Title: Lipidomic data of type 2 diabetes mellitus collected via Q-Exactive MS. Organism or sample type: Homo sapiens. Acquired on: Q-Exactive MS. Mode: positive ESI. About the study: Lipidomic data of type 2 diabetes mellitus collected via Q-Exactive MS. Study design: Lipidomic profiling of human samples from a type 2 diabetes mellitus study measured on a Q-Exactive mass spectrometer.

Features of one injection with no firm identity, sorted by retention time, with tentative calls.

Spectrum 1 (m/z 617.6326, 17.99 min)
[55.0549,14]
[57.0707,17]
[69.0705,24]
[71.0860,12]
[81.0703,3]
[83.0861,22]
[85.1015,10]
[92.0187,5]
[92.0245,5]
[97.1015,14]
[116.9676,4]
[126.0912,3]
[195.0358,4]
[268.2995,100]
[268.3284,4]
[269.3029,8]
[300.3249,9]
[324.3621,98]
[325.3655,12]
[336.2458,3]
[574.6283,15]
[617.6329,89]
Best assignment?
Best ion formula, uncertain: C41H81N2O+.

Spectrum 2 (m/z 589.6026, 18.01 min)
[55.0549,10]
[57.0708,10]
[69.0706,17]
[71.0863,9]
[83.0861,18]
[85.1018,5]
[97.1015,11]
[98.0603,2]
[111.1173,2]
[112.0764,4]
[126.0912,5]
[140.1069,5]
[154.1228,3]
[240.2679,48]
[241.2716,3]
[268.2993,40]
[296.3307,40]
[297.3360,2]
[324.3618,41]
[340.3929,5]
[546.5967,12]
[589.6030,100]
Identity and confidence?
By mass alone: 154.1228 C9H16NO+, 140.1069 C8H14NO+, 126.0912 C7H12NO+, 112.0764 C6H10NO+, 97.1015 C7H13+, 85.1018 C6H13+, 83.0861 C6H11+, 71.0863 C5H11+, 69.0706 C5H9+.

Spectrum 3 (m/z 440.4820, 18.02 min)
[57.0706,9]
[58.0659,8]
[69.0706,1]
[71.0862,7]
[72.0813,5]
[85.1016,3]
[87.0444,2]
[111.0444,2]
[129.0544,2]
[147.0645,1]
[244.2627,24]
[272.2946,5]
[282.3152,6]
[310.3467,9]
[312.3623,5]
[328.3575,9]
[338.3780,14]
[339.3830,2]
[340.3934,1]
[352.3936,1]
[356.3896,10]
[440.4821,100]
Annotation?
Ion formula C29H62NO+; adduct and structure open.
Annotated peaks: 57.0706: C4H9+; 58.0659: C3H8N+; 69.0706: C5H9+; 71.0862: C5H11+; 72.0813: C4H10N+; 85.1016: C6H13+; 272.2946: C17H38NO+; 310.3467: C21H44N+; 328.3575: C21H46NO+; 338.3780: C23H48N+; 352.3936: C24H50N+; 356.3896: C23H50NO+; 440.4821: C29H62NO+ precursor

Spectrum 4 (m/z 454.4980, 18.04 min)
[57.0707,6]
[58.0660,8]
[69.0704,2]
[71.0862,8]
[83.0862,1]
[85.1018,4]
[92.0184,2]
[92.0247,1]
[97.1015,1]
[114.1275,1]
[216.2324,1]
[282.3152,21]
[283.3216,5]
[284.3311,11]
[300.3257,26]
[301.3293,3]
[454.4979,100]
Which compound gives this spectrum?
Ion formula C30H64NO+; adduct and structure open.

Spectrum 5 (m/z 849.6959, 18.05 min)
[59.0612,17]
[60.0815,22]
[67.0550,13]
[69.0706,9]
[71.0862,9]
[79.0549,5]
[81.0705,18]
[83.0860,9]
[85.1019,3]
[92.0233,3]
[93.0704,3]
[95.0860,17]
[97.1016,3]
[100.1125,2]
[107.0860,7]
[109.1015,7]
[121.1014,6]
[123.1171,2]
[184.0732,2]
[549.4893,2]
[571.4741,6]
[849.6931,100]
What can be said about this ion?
Best ion formula, uncertain: C53H94NaO6+.
Annotated peaks: 67.0550: C5H7+; 69.0706: C5H9+; 71.0862: C5H11+; 79.0549: C6H7+; 81.0705: C6H9+; 83.0860: C6H11+; 85.1019: C6H13+; 93.0704: C7H9+; 95.0860: C7H11+; 97.1016: C7H13+; 107.0860: C8H11+; 109.1015: C8H13+; 121.1014: C9H13+; 123.1171: C9H15+; 549.4893: C35H65O4+; 571.4741: C37H63O4+; 849.6931: C53H94NaO6+ precursor

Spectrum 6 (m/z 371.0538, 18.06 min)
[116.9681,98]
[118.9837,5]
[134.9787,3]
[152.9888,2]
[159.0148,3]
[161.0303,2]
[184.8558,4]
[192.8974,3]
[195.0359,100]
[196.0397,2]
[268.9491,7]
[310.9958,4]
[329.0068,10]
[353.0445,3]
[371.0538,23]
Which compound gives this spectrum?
Likely metal adduct ion.

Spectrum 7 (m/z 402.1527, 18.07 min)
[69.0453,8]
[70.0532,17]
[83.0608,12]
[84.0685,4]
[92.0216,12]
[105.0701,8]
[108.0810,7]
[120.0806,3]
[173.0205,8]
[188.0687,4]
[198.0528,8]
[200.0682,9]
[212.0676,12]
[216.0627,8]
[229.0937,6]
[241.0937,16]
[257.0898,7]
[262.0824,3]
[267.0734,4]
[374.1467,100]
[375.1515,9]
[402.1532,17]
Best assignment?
Candidate ion formulas, none certain: C15H22ClN9NaO+ 0.63. Top candidate: [M+Na]+ of C15H22ClN9O. Under C15H22ClN9NaO+: fragment formulas: 267.0734 C8H13ClN6NaO+, 229.0937 C6H15ClN6Na+, 108.0810 C7H10N+, 105.0701 C8H9+, 83.0608 C4H7N2+, 69.0453 C3H5N2+.

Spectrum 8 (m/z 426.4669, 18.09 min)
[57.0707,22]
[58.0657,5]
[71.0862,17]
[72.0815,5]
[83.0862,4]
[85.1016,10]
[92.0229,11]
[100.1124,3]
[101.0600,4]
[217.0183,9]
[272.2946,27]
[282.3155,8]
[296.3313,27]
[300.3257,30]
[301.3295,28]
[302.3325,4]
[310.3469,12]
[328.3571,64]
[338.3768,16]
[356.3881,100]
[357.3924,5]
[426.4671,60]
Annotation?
Ion C28H60NO+, likely [M+H]+ of C28H59NO; structure open.

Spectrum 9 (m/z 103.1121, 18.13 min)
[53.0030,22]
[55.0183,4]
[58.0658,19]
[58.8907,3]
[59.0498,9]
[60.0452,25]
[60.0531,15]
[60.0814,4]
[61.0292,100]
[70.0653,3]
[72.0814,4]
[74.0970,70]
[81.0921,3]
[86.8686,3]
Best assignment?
By mass alone: 74.0970 C4H12N+, 59.0498 C3H7O+, 58.0658 C3H8N+.

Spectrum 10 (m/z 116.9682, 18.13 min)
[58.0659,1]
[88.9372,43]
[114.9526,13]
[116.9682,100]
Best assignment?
Likely inorganic or metal-containing ion.

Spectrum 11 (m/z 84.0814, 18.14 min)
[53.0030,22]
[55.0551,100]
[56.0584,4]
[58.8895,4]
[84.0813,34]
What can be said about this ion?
Best ion formula, uncertain: C5H10N+.
Annotated peaks: 55.0551: C4H7+; 84.0813: C5H10N+ precursor

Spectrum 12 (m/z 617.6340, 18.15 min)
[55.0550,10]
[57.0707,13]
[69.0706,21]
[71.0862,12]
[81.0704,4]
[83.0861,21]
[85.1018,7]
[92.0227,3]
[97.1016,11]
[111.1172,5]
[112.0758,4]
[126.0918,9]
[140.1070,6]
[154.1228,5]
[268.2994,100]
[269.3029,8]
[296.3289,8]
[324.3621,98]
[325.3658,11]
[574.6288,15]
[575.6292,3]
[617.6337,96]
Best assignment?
Best ion formula, uncertain: C41H81N2O+.

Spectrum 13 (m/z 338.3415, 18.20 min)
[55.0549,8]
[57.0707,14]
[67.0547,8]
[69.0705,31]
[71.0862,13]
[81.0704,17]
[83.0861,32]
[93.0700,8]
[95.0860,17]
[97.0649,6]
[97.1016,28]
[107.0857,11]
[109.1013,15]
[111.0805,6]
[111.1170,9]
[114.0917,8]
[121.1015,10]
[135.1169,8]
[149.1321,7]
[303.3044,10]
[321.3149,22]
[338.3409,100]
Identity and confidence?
Ion C22H44NO+, likely [M+H]+ of C22H43NO; structure open.
Annotated peaks: 55.0549: C4H7+; 57.0707: C4H9+; 67.0547: C5H7+; 69.0705: C5H9+; 71.0862: C5H11+; 81.0704: C6H9+; 83.0861: C6H11+; 93.0700: C7H9+; 95.0860: C7H11+; 97.0649: C6H9O+; 97.1016: C7H13+; 107.0857: C8H11+; 109.1013: C8H13+; 111.0805: C7H11O+; 111.1170: C8H15+; 114.0917: C6H12NO+; 121.1015: C9H13+; 135.1169: C10H15+; 149.1321: C11H17+; 338.3409: C22H44NO+ precursor

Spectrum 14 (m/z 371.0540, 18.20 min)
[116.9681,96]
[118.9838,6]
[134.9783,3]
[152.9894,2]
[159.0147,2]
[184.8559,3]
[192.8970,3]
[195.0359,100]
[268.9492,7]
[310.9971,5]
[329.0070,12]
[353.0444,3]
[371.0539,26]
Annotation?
Likely metal adduct ion.

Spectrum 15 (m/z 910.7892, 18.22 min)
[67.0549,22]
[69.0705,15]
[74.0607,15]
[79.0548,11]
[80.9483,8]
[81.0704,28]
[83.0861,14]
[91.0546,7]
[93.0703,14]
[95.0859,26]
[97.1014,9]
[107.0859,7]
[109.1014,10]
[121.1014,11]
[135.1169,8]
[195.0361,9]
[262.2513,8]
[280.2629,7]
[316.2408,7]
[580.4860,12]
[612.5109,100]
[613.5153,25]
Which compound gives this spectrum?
Ion C58H104NO6+, likely [M+NH4]+ of C58H100O6; structure open. This scan alone may not settle the call.
Annotated peaks: 67.0549: C5H7+; 69.0705: C5H9+; 79.0548: C6H7+; 81.0704: C6H9+; 83.0861: C6H11+; 91.0546: C7H7+; 93.0703: C7H9+; 95.0859: C7H11+; 97.1014: C7H13+; 107.0859: C8H11+; 109.1014: C8H13+; 121.1014: C9H13+; 135.1169: C10H15+; 580.4860: C39H64O3+•; 612.5109: C40H68O4+•

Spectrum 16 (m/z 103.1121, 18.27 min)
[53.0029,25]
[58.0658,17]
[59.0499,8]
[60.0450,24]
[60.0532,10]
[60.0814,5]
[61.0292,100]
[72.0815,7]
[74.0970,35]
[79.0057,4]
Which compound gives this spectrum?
By mass alone: 74.0970 C4H12N+, 72.0815 C4H10N+.

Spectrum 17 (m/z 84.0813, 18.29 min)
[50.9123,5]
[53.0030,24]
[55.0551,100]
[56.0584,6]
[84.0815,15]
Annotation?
Best ion formula, uncertain: C5H10N+.
Annotated peaks: 55.0551: C4H7+; 84.0815: C5H10N+ precursor

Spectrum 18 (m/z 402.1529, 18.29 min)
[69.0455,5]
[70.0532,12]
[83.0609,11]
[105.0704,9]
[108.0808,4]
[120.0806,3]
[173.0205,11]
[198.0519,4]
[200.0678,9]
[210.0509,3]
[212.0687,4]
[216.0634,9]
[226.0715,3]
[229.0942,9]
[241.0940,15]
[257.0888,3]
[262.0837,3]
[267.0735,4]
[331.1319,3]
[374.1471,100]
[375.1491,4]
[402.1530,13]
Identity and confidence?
Candidate ion formulas, none certain: C15H22ClN9NaO+ 0.34. By mass alone: 105.0704 C8H9+, 83.0609 C4H7N2+.

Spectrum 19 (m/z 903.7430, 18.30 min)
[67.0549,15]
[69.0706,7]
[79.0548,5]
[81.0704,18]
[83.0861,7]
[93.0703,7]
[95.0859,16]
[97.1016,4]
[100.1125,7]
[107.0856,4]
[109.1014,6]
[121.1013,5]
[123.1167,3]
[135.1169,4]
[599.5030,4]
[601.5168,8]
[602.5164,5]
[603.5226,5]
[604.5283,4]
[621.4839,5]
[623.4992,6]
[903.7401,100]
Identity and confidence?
Best ion formula, uncertain: C57H100NaO6+.
Annotated peaks: 67.0549: C5H7+; 69.0706: C5H9+; 79.0548: C6H7+; 81.0704: C6H9+; 83.0861: C6H11+; 93.0703: C7H9+; 95.0859: C7H11+; 97.1016: C7H13+; 107.0856: C8H11+; 109.1014: C8H13+; 121.1013: C9H13+; 123.1167: C9H15+; 135.1169: C10H15+; 599.5030: C37H68NaO4+; 601.5168: C37H70NaO4+; 903.7401: C57H100NaO6+ precursor

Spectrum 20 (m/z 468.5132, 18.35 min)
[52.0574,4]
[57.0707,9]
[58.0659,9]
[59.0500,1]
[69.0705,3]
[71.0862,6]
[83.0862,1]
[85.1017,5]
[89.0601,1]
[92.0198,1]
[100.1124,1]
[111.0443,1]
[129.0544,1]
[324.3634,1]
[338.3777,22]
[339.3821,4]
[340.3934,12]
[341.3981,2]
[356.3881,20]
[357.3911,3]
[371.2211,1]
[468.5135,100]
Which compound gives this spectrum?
Ion C31H66NO+, likely [M]+ of C31H66NO; structure open.

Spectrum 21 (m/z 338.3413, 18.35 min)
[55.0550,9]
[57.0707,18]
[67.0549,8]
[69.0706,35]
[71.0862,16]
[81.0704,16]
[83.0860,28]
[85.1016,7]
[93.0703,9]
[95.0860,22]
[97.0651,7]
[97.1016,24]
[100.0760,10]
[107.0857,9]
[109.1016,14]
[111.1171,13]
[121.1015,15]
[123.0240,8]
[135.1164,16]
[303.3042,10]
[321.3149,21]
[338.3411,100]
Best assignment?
Ion C22H44NO+, likely [M+H]+ of C22H43NO; structure open.
Annotated peaks: 55.0550: C4H7+; 57.0707: C4H9+; 67.0549: C5H7+; 69.0706: C5H9+; 71.0862: C5H11+; 81.0704: C6H9+; 83.0860: C6H11+; 85.1016: C6H13+; 93.0703: C7H9+; 95.0860: C7H11+; 97.0651: C6H9O+; 97.1016: C7H13+; 100.0760: C5H10NO+; 107.0857: C8H11+; 109.1016: C8H13+; 111.1171: C8H15+; 121.1015: C9H13+; 135.1164: C10H15+; 338.3411: C22H44NO+ precursor

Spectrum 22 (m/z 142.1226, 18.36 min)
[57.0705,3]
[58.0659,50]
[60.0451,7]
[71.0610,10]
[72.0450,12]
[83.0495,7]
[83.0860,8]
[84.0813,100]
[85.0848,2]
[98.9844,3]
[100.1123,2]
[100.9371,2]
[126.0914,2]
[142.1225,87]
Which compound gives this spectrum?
Ion C8H16NO+, likely [M+H]+ of C8H15NO; structure open.
Annotated peaks: 58.0659: C3H8N+; 60.0451: C2H6NO+; 72.0450: C3H6NO+; 83.0495: C5H7O+; 83.0860: C6H11+; 84.0813: C5H10N+; 142.1225: C8H16NO+ precursor
